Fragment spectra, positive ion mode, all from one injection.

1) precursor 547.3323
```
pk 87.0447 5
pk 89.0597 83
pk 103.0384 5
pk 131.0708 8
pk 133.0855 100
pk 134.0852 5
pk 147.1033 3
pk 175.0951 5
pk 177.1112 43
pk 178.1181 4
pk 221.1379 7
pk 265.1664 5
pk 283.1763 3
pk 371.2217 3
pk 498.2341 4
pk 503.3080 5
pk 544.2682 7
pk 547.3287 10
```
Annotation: Tentatively dodecaethylene glycol, OCCOCCOCCOCCOCCOCCOCCOCCOCCOCCOCCOCCO (C24H50O13, [M+H]+). Class: Organooxygen compounds. Observed at 43 s.
Possible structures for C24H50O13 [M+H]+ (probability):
- 0.69 dodecaethylene glycol, OCCOCCOCCOCCOCCOCCOCCOCCOCCOCCOCCOCCO
- 0.31 something else
Fragment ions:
- 547.3287 precursor
- 221.1379 C10H21O5+
- 177.1112 C8H17O4+
- 133.0855 C6H13O3+
- 131.0708 C6H11O3+
- 103.0384 C4H7O3+
- 89.0597 C4H9O2+
- 87.0447 C4H7O2+

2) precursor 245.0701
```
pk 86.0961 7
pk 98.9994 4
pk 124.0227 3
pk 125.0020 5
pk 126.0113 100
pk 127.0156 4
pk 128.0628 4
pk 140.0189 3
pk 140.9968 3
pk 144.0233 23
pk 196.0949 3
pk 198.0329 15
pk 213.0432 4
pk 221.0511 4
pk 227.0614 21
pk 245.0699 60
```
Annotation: Ion formula probably C8H13N4O3S+. Observed at 41 s.
Possible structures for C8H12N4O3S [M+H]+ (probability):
- 0.29 CON=C(C(=O)NCCO)c1csc(N)n1
- 0.71 something else
Fragment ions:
- 245.0699 precursor
- 213.0432 C7H9N4O2S+ (CH4O lost)
- 198.0329 C7H8N3O2S+ (CH5NO lost)
- 126.0113 C4H4N3S+
- 86.0961 C5H12N+

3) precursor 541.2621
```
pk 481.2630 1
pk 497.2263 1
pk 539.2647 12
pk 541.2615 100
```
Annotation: Ion formula probably C22H46KO12+. This ion alone may not settle the call. Observed at 43 s.

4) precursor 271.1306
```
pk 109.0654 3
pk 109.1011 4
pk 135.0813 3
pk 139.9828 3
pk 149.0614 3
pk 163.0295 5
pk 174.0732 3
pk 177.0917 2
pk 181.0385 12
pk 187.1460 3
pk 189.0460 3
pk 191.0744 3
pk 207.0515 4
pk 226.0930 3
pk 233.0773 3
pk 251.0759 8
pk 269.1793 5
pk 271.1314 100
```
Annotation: Low-mass fragments fit 109.1011 C8H13+. Observed at 46 s.

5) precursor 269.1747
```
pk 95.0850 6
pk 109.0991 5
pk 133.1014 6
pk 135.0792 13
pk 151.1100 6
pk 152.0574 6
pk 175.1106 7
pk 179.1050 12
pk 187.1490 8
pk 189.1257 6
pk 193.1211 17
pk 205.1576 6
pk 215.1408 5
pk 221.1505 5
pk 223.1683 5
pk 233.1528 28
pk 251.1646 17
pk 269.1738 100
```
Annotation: Composition C15H25O4+; not identified further. A better scan would help confirm this. Observed at 42 s.
Fragment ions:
- 269.1738 precursor
- 251.1646 C15H23O3+ (H2O lost)
- 233.1528 C15H21O2+ (2 H2O lost)
- 223.1683 C14H23O2+ (CH2O2 lost)
- 205.1576 C14H21O+ (CH2O2 + H2O lost)
- 193.1211 C12H17O2+ (C3H8O2 lost)
- 175.1106 C12H15O+ (C3H10O3 lost)
- 133.1014 C10H13+
- 95.0850 C7H11+

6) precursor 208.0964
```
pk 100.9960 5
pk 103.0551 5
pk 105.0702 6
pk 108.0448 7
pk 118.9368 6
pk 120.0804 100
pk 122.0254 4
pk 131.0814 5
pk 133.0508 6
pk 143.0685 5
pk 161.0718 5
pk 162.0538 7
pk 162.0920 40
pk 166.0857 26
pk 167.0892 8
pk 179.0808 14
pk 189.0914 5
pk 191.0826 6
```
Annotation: Likely N-acetylphenylalanine, CC(=O)NC(Cc1ccccc1)C(=O)O (C11H13NO3, [M+H]+). Class: Carboxylic acids and derivatives. A better scan would help confirm this. Observed at 56 s.
Possible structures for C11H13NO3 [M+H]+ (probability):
- 0.87 N-acetylphenylalanine, CC(=O)NC(Cc1ccccc1)C(=O)O
- 0.13 something else
Fragment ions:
- 166.0857 C9H12NO2+ (C2H2O lost)
- 162.0920 C10H12NO+ (CH2O2 lost)
- 162.0538 C9H8NO2+ (C2H6O lost)
- 120.0804 C8H10N+ phenylalanine immonium
- 108.0448 C6H6NO+
- 105.0702 C8H9+

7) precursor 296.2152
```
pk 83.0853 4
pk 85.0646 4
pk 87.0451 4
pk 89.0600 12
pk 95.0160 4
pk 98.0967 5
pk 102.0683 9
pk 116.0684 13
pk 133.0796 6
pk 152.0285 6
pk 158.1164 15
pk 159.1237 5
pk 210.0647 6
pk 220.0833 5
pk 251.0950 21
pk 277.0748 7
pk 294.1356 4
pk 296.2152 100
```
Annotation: Low-mass fragments fit 159.1237 C6H15N4O+, 98.0967 C6H12N+, 89.0600 C4H9O2+, 85.0646 C5H9O+, 83.0853 C6H11+. Often a marker: 89.0600 (polyethylene glycol unit); isomers are possible. Observed at 46 s.

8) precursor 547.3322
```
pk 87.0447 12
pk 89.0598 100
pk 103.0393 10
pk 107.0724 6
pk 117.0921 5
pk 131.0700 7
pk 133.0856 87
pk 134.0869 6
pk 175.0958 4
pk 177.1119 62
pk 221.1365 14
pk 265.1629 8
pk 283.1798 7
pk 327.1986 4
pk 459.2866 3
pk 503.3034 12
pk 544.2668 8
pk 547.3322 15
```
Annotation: Tentatively dodecaethylene glycol, OCCOCCOCCOCCOCCOCCOCCOCCOCCOCCOCCOCCO (C24H50O13, [M+H]+). Class: Organooxygen compounds. Observed at 45 s.
Possible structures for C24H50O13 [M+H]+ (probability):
- 0.69 dodecaethylene glycol, OCCOCCOCCOCCOCCOCCOCCOCCOCCOCCOCCOCCO
- 0.31 something else
Fragment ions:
- 547.3322 precursor
- 177.1119 C8H17O4+
- 175.0958 C8H15O4+
- 133.0856 C6H13O3+
- 131.0700 C6H11O3+
- 103.0393 C4H7O3+
- 89.0598 C4H9O2+
- 87.0447 C4H7O2+

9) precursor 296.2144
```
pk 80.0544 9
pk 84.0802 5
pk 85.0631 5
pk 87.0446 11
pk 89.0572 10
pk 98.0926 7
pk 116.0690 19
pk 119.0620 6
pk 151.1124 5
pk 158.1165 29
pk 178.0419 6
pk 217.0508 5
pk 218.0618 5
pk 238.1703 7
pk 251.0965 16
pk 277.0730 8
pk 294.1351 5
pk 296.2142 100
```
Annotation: Low-mass fragments fit 84.0802 C5H10N+. Often a marker: 84.0802 (lysine or pipecolate immonium); isomers are possible. Observed at 45 s.

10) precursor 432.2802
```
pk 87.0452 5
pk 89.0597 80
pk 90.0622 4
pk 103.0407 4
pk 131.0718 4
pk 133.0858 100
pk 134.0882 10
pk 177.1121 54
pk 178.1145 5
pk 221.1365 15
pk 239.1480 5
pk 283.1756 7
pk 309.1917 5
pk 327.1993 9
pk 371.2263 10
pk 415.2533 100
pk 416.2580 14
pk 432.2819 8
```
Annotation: Likely Nonaethylene glycol, OCCOCCOCCOCCOCCOCCOCCOCCOCCO (C18H38O10, [M+NH4]+). Class: Organooxygen compounds. Observed at 35 s.
Possible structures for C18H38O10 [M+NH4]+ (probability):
- 0.85 Nonaethylene glycol, OCCOCCOCCOCCOCCOCCOCCOCCOCCO
- 0.15 something else
Fragment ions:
- 432.2819 precursor
- 415.2533 C18H39O10+ (NH3 lost)
- 371.2263 C16H35O9+ (*OCCOCCOCCOCCOCCOCCOCCOCCO)
- 283.1756 C12H27O7+ (*OCCOCCOCCOCCOCCOCCO)
- 239.1480 C10H23O6+ (*OCCOCCOCCOCCOCCO)
- 177.1121 C8H17O4+ (*CCOCCOCCOCCO)
- 133.0858 C6H13O3+ (*CCOCCOCCO)
- 89.0597 C4H9O2+ (*CCOCCO)

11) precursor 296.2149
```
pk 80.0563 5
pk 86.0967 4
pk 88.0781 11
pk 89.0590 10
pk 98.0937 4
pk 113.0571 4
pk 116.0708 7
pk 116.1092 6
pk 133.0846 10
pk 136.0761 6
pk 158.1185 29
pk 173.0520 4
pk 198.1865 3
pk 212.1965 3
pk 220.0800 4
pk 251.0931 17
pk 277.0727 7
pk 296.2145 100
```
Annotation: Low-mass fragments fit 89.0590 C4H9O2+, 86.0967 C5H12N+. Often a marker: 89.0590 (polyethylene glycol unit); isomers are possible. Observed at 44 s.

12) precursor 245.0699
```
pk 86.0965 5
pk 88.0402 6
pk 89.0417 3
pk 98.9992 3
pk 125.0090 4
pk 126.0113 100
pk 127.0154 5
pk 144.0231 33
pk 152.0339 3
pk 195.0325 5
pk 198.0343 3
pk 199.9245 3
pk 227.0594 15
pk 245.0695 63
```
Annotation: Ion formula probably C8H13N4O3S+. Observed at 42 s.
Possible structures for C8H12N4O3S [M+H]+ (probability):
- 0.29 CON=C(C(=O)NCCO)c1csc(N)n1
- 0.71 something else
Fragment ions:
- 245.0695 precursor
- 227.0594 C8H11N4O2S+ (H2O lost)
- 195.0325 C7H7N4OS+ (CH6O2 lost)
- 144.0231 C4H6N3OS+
- 126.0113 C4H4N3S+
- 86.0965 C5H12N+

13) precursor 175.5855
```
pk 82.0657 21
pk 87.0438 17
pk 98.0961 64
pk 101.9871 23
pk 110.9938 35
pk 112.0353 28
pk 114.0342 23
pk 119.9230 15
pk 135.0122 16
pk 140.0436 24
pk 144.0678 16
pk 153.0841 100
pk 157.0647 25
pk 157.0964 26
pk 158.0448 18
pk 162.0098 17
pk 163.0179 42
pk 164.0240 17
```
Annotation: No annotation. Observed at 52 s.

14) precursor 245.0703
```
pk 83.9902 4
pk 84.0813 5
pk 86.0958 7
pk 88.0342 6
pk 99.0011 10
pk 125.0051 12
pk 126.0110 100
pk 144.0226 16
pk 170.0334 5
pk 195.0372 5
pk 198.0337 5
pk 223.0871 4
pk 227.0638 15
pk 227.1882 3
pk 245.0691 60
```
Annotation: Ion formula probably C8H13N4O3S+. Observed at 39 s.
Possible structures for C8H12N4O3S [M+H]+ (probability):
- 0.29 CON=C(C(=O)NCCO)c1csc(N)n1
- 0.71 something else
Fragment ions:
- 245.0691 precursor
- 198.0337 C7H8N3O2S+ (CH5NO lost)
- 144.0226 C4H6N3OS+
- 126.0110 C4H4N3S+
- 125.0051 C6H5OS+
- 99.0011 C3H3N2S+
- 86.0958 C5H12N+
- 84.0813 C5H10N+
- 83.9902 C3H2NS+

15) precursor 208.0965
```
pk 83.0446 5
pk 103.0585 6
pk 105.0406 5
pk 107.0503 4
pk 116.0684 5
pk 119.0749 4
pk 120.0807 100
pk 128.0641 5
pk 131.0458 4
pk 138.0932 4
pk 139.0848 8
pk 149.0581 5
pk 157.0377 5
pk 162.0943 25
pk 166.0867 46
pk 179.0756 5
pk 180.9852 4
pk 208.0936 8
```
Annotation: C11H14NO3+; most likely C11H13NO3 as [M+H]+. No structure assigned. A better scan would help confirm this. Observed at 56 s.
Possible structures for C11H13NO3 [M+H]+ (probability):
- 0.24 N-acetylphenylalanine, CC(=O)NC(Cc1ccccc1)C(=O)O
- 0.76 something else
Fragment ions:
- 166.0867 C9H12NO2+ (C2H2O lost)
- 120.0807 C8H10N+ (C3H4O3 lost)

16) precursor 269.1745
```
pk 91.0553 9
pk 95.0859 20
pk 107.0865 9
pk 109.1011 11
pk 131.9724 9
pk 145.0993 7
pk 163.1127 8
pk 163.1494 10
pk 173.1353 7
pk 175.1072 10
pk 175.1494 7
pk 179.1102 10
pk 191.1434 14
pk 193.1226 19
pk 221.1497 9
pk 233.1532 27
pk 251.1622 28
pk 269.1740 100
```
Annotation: Composition C15H25O4+; not identified further. Observed at 41 s.

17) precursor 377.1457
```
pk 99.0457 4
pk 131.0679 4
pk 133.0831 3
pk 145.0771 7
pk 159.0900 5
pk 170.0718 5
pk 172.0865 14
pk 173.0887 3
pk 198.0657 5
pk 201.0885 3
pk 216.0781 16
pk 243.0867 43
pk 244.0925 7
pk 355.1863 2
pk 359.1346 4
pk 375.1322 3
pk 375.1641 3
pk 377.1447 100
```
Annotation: Tentatively Riboflavin, Cc1cc2nc3c(=O)[nH]c(=O)nc-3n(CC(O)C(O)C(O)CO)c2cc1C (C17H20N4O6, [M+H]+). Class: Pteridines and derivatives. Observed at 50 s.
Possible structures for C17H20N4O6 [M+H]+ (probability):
- 0.58 Riboflavin, Cc1cc2nc3c(=O)[nH]c(=O)nc-3n(CC(O)C(O)C(O)CO)c2cc1C
- 0.06 Cc1ccc2c(nc3c(=O)[nH]c(=O)nc-3n2CC(O)C(O)C(O)CO)c1C
- 0.36 something else
Fragment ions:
- 377.1447 precursor
- 359.1346 C17H19N4O5+ (H2O lost)
- 216.0781 C13H12O3+•
- 198.0657 C11H8N3O+
- 172.0865 C10H10N3+
- 170.0718 C10H8N3+

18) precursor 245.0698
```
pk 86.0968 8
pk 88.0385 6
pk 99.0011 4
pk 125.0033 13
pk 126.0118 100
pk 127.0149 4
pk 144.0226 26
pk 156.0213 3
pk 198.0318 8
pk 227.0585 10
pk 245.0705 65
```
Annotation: Ion formula probably C8H13N4O3S+. Observed at 36 s.
Possible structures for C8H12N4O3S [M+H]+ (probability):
- 0.29 CON=C(C(=O)NCCO)c1csc(N)n1
- 0.71 something else
Fragment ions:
- 245.0705 precursor
- 227.0585 C8H11N4O2S+ (H2O lost)
- 198.0318 C7H8N3O2S+ (CH5NO lost)
- 144.0226 C4H6N3OS+
- 126.0118 C4H4N3S+
- 125.0033 C4H3N3S+•
- 99.0011 C3H3N2S+
- 88.0385 C3H6NO2+
- 86.0968 C5H12N+

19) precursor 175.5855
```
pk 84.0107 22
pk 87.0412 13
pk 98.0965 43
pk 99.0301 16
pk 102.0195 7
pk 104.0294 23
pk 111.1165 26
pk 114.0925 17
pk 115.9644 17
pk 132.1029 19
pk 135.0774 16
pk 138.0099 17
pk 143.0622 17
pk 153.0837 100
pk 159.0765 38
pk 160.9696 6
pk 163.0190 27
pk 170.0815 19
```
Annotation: Unassigned. Observed at 50 s.

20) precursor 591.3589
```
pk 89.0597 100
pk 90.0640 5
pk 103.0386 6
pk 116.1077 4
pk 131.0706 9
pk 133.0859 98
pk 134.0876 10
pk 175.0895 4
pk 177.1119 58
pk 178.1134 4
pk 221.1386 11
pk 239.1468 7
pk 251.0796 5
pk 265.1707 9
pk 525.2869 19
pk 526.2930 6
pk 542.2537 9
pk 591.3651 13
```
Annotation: Likely HO-PEG13-OH, OCCOCCOCCOCCOCCOCCOCCOCCOCCOCCOCCOCCOCCO (C26H54O14, [M+H]+). Class: Organooxygen compounds. Observed at 51 s.
Possible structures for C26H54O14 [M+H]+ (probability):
- 0.89 HO-PEG13-OH, OCCOCCOCCOCCOCCOCCOCCOCCOCCOCCOCCOCCOCCO
- 0.11 something else
Fragment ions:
- 221.1386 C10H21O5+ (*CCOCCOCCOCCOCCO)
- 177.1119 C8H17O4+ (*CCOCCOCCOCCO)
- 133.0859 C6H13O3+ (*CCOCCOCCO)
- 131.0706 C6H11O3+
- 103.0386 C4H7O3+
- 89.0597 C4H9O2+ (*CCOCCO)

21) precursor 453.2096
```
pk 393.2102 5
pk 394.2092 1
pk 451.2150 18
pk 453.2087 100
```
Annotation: Composition C18H38KO10+; not identified further. This ion alone may not settle the call. Observed at 34 s.

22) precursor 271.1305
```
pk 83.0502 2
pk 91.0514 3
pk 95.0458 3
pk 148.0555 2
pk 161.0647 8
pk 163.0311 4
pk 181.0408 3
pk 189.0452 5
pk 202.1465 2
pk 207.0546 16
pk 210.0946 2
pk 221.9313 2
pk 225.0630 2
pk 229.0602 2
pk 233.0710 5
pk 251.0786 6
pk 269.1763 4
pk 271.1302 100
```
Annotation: Ion formula probably C15H20NaO3+. Observed at 48 s.

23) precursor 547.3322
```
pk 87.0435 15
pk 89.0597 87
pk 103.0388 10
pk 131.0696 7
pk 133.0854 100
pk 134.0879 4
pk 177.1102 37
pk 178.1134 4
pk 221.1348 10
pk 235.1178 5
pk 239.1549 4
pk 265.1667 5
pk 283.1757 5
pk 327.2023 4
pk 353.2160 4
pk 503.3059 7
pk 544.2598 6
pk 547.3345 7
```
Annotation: Tentatively dodecaethylene glycol, OCCOCCOCCOCCOCCOCCOCCOCCOCCOCCOCCOCCO (C24H50O13, [M+H]+). Class: Organooxygen compounds. Observed at 44 s.
Possible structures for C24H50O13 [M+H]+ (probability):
- 0.69 dodecaethylene glycol, OCCOCCOCCOCCOCCOCCOCCOCCOCCOCCOCCOCCO
- 0.31 something else
Fragment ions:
- 547.3345 precursor
- 503.3059 C22H47O12+ (C2H4O lost)
- 353.2160 C16H33O8+
- 235.1178 C10H19O6+
- 133.0854 C6H13O3+
- 131.0696 C6H11O3+
- 103.0388 C4H7O3+
- 89.0597 C4H9O2+
- 87.0435 C4H7O2+

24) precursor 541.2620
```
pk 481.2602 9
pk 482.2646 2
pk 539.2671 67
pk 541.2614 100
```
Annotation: Ion formula probably C22H46KO12+. This ion alone may not settle the call. Observed at 54 s.

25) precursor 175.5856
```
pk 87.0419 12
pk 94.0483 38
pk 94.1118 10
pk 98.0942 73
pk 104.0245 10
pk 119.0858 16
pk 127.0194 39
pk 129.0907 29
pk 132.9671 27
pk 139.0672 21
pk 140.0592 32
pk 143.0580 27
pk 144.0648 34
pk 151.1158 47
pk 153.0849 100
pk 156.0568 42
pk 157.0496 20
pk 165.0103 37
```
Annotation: Unassigned. Observed at 50 s.

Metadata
Organism: Homo sapiens
MS platform: maXis
Preparation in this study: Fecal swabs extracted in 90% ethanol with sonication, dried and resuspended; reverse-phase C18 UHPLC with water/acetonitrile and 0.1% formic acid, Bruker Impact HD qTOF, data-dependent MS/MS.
Extract: 90% ethanol
Material: feces (swab extract)
Title: AMG 500 09202016
Tags: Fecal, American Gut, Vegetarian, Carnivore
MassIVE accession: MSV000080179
